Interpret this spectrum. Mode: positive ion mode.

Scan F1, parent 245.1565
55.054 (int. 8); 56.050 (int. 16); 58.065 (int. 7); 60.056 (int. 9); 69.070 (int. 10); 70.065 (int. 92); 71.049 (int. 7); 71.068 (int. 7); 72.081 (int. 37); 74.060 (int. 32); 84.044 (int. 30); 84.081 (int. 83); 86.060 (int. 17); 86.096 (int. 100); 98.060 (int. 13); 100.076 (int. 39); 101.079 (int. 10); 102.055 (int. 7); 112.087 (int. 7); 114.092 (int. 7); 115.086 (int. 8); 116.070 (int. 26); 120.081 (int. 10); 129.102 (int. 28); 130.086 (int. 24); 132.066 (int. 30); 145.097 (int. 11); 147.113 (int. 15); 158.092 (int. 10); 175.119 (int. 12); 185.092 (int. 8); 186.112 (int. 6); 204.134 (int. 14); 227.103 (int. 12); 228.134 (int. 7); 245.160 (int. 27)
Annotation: Small ions: 147.113 C6H15N2O2+, 86.096 C5H12N+, 74.060 C3H8NO+, 72.081 C4H10N+, 71.049 C4H7O+, 69.070 C5H9+, 55.054 C4H7+. Possible markers: 86.096 (leucine or isoleucine immonium). tR 63 s.

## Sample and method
Organism or sample type: Mus musculus
Acquired on: Q Exactive
Genotype: wild type
Extract: 70% methanol
Material: feces
Study: BAAT knockout mouse metabolome
